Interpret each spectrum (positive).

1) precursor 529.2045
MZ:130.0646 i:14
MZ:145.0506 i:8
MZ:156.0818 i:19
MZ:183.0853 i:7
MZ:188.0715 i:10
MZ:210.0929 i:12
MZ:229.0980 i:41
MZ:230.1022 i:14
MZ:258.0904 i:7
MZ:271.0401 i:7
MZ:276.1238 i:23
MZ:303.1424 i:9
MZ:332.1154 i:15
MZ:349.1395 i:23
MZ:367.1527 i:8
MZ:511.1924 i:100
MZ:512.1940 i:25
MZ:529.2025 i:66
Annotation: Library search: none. Candidate ion formulas, none certain: C23H33N2O12+, score 0.36. Losses from the precursor: H2O to 511.1924, C6H12O6 to 349.1395. Fragments with one fitting formula: 156.0818 C11H10N+. Elutes at 2.2 min.

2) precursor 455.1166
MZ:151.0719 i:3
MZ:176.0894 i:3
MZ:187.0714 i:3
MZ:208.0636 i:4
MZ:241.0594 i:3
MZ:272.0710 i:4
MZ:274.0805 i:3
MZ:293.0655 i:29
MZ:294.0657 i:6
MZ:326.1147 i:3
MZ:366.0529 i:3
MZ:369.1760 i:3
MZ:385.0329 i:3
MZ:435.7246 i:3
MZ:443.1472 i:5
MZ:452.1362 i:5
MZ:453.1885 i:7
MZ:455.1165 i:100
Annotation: Ion C18H24NaO12+, likely [M+Na]+ of C18H24O12; structure open. Elutes at 2.2 min.

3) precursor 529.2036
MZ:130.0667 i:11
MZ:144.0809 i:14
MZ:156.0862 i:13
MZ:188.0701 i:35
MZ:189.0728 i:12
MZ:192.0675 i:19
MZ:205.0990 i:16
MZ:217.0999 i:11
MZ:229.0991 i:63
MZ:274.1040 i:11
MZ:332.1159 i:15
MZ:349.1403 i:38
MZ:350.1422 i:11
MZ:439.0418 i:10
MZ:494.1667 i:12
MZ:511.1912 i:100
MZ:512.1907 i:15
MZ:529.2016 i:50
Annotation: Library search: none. No formula scored well. Losses from the precursor: H2O to 511.1912, H2O + NH3 to 494.1667, C6H12O6 to 349.1403, C12H20O10 to 205.0990. Fragments with one fitting formula: 144.0809 C10H10N+, 130.0667 C9H8N+. Elutes at 2.2 min.

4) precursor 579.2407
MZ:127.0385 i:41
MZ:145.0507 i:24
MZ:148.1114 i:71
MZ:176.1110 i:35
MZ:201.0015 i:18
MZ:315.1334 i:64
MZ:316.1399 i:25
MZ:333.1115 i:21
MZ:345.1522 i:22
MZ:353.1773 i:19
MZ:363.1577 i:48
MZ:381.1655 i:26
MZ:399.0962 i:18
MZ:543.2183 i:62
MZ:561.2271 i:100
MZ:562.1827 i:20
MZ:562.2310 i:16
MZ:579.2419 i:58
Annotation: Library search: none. No formula scored well. Losses from the precursor: 2 H2O to 543.2183. Elutes at 2.2 min.

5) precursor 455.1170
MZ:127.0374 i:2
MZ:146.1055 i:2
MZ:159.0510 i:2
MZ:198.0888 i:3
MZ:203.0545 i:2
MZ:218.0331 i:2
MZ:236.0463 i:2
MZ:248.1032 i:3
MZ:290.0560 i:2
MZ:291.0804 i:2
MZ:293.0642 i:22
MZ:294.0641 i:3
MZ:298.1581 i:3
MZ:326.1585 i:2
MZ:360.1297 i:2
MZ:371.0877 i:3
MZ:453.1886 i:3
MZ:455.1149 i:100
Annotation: Tentative composition C18H24NaO12+. Confidence 0.60. Elutes at 2.3 min.
Possible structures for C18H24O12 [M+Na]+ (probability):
  Griselinoside, COC(=O)C1=COC(OC2OC(CO)C(O)C(O)C2O)C2C(C(=O)OC)CC(=O)C12: 0.20
  Asperulosidic acid, CC(=O)OCC1=CC(O)C2C(C(=O)O)=COC(OC3OC(CO)C(O)C(O)C3O)C12: 0.08
  other: 0.72

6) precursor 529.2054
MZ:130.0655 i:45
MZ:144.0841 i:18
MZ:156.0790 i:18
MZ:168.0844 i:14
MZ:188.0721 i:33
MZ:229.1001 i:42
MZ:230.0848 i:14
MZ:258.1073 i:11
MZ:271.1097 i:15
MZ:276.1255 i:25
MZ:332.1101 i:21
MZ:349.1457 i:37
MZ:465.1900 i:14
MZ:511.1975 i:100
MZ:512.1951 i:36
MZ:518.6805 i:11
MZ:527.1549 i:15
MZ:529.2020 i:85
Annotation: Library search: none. Candidate ion formulas, none certain: C27H30N4NaO6+, score 0.13. Losses from the precursor: H2O to 511.1975, CH2O2 + H2O to 465.1900. Fragments with one fitting formula: 130.0655 C9H8N+. Elutes at 2.3 min.

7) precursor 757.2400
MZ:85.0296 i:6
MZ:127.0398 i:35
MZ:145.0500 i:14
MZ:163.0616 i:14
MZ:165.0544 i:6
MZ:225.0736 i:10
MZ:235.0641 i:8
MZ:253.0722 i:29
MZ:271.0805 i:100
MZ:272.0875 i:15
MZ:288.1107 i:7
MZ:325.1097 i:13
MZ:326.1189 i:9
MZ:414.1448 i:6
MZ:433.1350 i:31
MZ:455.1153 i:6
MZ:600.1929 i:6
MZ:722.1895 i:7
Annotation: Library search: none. No formula scored well. Losses from the precursor: C12H20O10 to 433.1350. Fragments with one fitting formula: 85.0296 C4H5O2+. Elutes at 2.3 min.

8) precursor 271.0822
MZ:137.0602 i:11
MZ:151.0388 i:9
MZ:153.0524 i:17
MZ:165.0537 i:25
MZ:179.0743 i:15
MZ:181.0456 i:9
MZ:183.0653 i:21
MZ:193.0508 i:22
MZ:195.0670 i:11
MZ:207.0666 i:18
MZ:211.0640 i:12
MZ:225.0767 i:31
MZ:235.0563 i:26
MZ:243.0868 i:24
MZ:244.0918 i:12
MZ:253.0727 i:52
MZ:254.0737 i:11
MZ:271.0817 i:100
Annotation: Peaks explained: 253.0727 C12H13O6+, 243.0868 C11H15O6+, 225.0767 C11H13O5+, 193.0508 C10H9O4+, 183.0653 C9H11O4+, 165.0537 C9H9O3+. Ion C12H15O7+, likely [M+H]+ of C12H14O7; structure open. Confidence 0.86. Elutes at 2.3 min.

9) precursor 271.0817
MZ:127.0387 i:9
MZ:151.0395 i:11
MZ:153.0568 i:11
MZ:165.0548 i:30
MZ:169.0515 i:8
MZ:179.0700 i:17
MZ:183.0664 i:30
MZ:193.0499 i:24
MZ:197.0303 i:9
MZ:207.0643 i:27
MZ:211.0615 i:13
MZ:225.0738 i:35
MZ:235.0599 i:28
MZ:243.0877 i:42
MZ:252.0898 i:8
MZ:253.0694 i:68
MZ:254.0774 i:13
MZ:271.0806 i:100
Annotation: Assigned ions: 253.0694 C12H13O6+, 243.0877 C11H15O6+, 183.0664 C9H11O4+, 165.0548 C9H9O3+. Ion C12H15O7+, likely [M+H]+ of C12H14O7; structure open. Confidence 0.78. Elutes at 2.3 min.

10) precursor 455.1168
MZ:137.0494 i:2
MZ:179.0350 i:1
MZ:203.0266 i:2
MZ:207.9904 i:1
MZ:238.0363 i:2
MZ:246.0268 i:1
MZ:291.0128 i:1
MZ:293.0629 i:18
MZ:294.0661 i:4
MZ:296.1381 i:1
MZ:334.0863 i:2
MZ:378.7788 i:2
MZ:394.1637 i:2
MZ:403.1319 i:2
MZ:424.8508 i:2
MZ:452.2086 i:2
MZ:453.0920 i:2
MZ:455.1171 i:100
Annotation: Main product ions: 293.0629 C12H14NaO7+, 291.0128 C11H8NaO8+, 179.0350 C9H7O4+. Ion C18H24NaO12+, likely [M+Na]+ of C18H24O12; structure open. Confidence 0.76. Elutes at 2.3 min.
Possible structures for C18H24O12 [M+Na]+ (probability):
  Griselinoside, COC(=O)C1=COC(OC2OC(CO)C(O)C(O)C2O)C2C(C(=O)OC)CC(=O)C12: 0.37
  Asperulosidic acid, CC(=O)OCC1=CC(O)C2C(C(=O)O)=COC(OC3OC(CO)C(O)C(O)C3O)C12: 0.07
  other: 0.56

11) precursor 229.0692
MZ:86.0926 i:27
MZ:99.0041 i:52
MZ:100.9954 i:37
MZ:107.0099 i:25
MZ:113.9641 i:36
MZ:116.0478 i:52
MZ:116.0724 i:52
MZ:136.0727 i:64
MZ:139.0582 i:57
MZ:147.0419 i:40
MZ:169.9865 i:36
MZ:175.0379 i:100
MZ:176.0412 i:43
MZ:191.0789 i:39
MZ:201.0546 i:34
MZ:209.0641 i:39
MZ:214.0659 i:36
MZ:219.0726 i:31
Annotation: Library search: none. No formula scored well. Losses from the precursor: HF to 209.0641, 3 H2O to 175.0379. Elutes at 2.3 min.

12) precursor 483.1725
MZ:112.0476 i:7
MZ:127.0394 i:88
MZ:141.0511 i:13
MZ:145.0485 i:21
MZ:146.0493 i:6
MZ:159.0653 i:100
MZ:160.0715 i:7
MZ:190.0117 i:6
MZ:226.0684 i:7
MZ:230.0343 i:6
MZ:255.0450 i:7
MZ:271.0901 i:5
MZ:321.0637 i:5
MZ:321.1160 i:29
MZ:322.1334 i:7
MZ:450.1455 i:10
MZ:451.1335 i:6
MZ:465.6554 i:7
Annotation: Ion C19H31O14+, likely [M+H]+ of C19H30O14; structure open. A better scan would help confirm this. Confidence 0.78. Elutes at 2.3 min.

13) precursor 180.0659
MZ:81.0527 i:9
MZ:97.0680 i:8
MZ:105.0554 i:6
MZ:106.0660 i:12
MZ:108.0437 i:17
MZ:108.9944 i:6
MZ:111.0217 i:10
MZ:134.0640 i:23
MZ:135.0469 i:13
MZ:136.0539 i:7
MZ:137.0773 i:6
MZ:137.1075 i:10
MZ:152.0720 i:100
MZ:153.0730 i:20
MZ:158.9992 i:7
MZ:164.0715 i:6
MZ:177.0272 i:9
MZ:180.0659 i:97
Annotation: Ion C9H10NO3+, likely [M+H]+ of C9H9NO3; structure open. A better scan would help confirm this. Confidence 0.84. Elutes at 2.3 min.

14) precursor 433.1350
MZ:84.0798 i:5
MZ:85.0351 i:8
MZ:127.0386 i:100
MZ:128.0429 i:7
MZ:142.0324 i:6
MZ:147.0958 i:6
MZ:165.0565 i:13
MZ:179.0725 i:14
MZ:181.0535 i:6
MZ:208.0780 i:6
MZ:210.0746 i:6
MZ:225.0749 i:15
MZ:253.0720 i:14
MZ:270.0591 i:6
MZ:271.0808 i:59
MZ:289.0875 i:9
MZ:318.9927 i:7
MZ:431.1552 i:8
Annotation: Fragment formulas: 271.0808 C12H15O7+, 253.0720 C12H13O6+, 225.0749 C11H13O5+, 127.0386 C6H7O3+. Ion C18H25O12+, likely [M+H]+ of C18H24O12; structure open. Confidence 0.82. Elutes at 2.4 min.

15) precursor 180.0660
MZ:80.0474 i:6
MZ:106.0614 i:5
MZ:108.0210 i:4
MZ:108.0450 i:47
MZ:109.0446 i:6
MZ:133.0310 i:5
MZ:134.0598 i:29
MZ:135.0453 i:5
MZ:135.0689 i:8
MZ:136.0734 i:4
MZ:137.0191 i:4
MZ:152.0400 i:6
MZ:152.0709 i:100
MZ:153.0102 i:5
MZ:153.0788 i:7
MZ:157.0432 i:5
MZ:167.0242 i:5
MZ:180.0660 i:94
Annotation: Fragment formulas: 152.0709 C8H10NO2+, 134.0598 C8H8NO+, 108.0450 C6H6NO+. Ion C9H10NO3+, likely [M+H]+ of C9H9NO3; structure open. Confidence 0.87. Elutes at 2.4 min.

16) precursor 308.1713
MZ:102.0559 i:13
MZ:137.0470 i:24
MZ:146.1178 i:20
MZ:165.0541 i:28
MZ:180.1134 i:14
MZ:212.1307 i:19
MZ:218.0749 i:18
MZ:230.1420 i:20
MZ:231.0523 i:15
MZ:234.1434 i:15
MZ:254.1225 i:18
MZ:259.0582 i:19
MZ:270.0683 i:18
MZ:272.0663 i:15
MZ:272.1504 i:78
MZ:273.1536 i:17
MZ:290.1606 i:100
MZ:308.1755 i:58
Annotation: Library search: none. Candidate ion formulas, none certain: C13H26NO7+, score 0.87. Top candidate: [M+H]+ of C13H25NO7. Under C13H26NO7+: assigned ions: 290.1606 C13H24NO6+, 272.1504 C13H22NO5+. Losses from the precursor: H2O to 290.1606, 2 H2O to 272.1504, C6H10O5 to 146.1178. Elutes at 2.4 min.

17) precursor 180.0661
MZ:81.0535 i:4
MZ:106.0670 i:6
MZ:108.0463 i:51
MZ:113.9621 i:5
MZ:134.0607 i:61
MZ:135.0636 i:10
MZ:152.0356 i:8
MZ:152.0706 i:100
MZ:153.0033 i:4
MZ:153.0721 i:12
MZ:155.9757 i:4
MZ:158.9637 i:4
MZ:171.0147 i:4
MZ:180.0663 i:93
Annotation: Composition C9H10NO3+; not identified further. A better scan would help confirm this. Confidence 0.98. Elutes at 2.4 min.

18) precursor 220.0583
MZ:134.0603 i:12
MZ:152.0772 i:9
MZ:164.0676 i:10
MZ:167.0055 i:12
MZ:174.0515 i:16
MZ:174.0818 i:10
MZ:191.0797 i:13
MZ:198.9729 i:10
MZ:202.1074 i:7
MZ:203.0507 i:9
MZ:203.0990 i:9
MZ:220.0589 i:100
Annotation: Composition C9H11NNaO4+; not identified further. Another ion of the same compound would help confirm this. Elutes at 2.4 min.

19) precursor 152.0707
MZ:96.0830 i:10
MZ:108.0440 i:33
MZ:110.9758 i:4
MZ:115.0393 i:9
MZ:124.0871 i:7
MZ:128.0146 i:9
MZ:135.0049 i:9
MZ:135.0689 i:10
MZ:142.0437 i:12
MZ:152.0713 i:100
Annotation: Ion C8H10NO2+, likely [M+H]+ of C8H9NO2; structure open. Elutes at 2.4 min.

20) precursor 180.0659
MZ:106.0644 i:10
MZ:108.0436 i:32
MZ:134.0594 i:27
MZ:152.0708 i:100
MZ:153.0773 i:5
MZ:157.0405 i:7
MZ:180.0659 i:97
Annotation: Fragment formulas: 152.0708 C8H10NO2+, 108.0436 C6H6NO+. Ion C9H10NO3+, likely [M+H]+ of C9H9NO3; structure open. Confidence 0.87. Elutes at 2.4 min.

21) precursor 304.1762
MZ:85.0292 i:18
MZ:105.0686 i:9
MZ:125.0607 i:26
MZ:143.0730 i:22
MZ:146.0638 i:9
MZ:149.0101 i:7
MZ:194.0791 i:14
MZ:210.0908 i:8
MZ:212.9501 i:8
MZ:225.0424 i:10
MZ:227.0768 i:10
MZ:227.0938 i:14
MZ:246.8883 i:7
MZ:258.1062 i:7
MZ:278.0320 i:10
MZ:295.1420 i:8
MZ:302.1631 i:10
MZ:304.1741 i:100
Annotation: Composition C14H26NO6+; not identified further. A better scan would help confirm this. Elutes at 2.4 min.

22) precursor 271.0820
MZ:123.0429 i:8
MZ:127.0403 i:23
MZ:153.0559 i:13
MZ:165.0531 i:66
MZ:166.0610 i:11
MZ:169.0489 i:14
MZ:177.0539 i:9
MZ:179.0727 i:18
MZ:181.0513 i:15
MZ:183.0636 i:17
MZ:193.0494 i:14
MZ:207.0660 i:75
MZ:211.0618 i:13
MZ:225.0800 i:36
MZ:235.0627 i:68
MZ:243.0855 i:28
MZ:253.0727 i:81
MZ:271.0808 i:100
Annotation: Main product ions: 253.0727 C12H13O6+, 243.0855 C11H15O6+, 207.0660 C11H11O4+. Ion C12H15O7+, likely [M+H]+ of C12H14O7; structure open. Confidence 0.70. Elutes at 2.5 min.

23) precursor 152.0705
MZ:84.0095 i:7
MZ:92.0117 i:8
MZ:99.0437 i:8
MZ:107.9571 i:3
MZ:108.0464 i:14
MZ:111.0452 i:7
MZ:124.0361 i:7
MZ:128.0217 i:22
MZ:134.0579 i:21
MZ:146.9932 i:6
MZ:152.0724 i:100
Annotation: Assigned ions: 111.0452 C6H7O2+, 99.0437 C5H7O2+, 84.0095 C3H2NO2+. Composition C8H10NO2+; not identified further. Elutes at 2.5 min.

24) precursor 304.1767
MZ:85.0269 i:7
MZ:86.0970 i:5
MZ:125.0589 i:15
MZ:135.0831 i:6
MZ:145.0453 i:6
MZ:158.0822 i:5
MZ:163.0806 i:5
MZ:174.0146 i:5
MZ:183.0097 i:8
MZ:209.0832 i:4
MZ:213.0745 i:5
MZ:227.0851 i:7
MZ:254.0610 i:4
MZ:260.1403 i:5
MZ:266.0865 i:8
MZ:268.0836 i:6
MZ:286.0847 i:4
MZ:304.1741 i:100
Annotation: Composition C14H26NO6+; not identified further. A better scan would help confirm this. Elutes at 2.5 min.

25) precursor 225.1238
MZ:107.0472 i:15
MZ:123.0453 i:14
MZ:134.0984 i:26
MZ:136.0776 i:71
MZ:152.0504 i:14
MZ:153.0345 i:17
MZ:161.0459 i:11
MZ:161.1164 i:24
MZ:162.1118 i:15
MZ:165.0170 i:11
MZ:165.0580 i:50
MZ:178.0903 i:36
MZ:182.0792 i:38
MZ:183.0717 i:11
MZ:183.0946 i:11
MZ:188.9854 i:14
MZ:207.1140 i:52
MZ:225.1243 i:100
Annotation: Peaks explained: 207.1140 C11H15N2O2+, 123.0453 C7H7O2+. Ion C11H17N2O3+, likely [M+H]+ of C11H16N2O3; structure open. Much of the strong signal is not assigned to this ion. Elutes at 2.5 min.

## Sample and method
Organism or sample type: Mus musculus
MS platform: maXis
Treatment: saline, Streptococcus
Material: liver
Dataset: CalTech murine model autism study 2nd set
Tags: mouse, autism, fecal, brain, placenta, intestine
Repository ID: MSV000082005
